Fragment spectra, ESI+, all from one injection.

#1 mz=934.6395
83.0493 365 C5H7O+; 107.0493 388 C7H7O+; 149.0595 308 C9H9O2+; 163.1116 835 C11H15O+; 219.1742 746 C15H23O+; 415.1750 999 C23H27O7+; 471.2392 711 C27H35O7+; 527.3014 465 C31H43O7+; 563.2263 87; 581.2393 155 C32H37O10+
Best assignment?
[M+NH4]+ of C56H84O10; best candidate, uncertain: CC(C)(C)c1cc(CCC(=O)OCC(CO)(COC(=O)CCc2cc(C(C)(C)C)c(O)c(C(C)(C)C)c2)COC(=O)CCc2cc(C(C)(C)C)c(O)c(C(C)(C)C)c2)cc(C(C)(C)C)c1O. Likely class: Benzene and substituted derivatives. tR 9.3 min.
Chance of each structure for C56H84O10 [M+NH4]+: CC(C)(C)c1cc(CCC(=O)OCC(CO)(COC(=O)CCc2cc(C(C)(C)C)c(O)c(C(C)(C)C)c2)COC(=O)CCc2cc(C(C)(C)C)c(O)c(C(C)(C)C)c2)cc(C(C)(C)C)c1O, p=0.66; other, p=0.34

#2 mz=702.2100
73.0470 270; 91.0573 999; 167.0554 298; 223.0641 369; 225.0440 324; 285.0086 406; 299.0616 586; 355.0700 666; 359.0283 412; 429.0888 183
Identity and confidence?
Likely siloxane background ion. tR 9.3 min.

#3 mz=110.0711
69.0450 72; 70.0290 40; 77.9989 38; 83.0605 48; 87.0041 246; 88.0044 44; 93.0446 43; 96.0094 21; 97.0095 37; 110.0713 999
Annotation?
Tentative composition C5H8N3+. This scan alone may not settle the call. tR 9.3 min.

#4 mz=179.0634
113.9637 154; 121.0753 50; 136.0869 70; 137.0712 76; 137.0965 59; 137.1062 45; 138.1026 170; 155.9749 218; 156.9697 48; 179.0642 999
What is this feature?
Unassigned. tR 9.3 min.

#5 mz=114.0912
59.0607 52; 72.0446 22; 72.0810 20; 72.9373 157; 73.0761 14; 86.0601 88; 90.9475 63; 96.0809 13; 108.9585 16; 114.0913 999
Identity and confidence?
The ion is C6H12NO+. tR 9.3 min.

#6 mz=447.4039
57.0704 297 C4H9+; 71.0858 287 C5H11+; 85.1012 165 C6H13+; 89.0597 999; 91.0577 47; 133.0859 347; 195.1228 214 C8H19O5+; 197.0615 36; 238.8100 39; 380.9569 43
Best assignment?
[M+H]+ of C26H54O5; a weak lead is 2-[2-[2-(2-octadecoxyethoxy)ethoxy]ethoxy]ethanol, CCCCCCCCCCCCCCCCCCOCCOCCOCCOCCO or something close to it. Likely class: Organooxygen compounds. tR 9.2 min.
Chance of each structure for C26H54O5 [M+H]+: 2-[2-[2-(2-octadecoxyethoxy)ethoxy]ethoxy]ethanol, CCCCCCCCCCCCCCCCCCOCCOCCOCCOCCO, p=0.53; other, p=0.47

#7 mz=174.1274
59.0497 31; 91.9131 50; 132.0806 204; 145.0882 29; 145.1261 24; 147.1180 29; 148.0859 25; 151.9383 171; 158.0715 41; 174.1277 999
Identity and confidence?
C12H16N+; most likely C12H15N as [M+H]+. No structure assigned. tR 9.3 min.

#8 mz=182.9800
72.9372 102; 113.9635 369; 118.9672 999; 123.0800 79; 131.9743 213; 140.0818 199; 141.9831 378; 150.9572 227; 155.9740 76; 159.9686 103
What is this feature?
Likely inorganic or metal-containing ion. tR 9.3 min.

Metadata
Organism: Homo sapiens
Acquired on: Q Exactive
Study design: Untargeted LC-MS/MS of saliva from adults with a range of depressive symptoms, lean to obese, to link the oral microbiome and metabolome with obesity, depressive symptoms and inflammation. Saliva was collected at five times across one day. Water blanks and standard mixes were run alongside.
Run details: extract: 80% methanol; material: saliva; time: 19:00 h
Project: SEED - Saliva Dataset
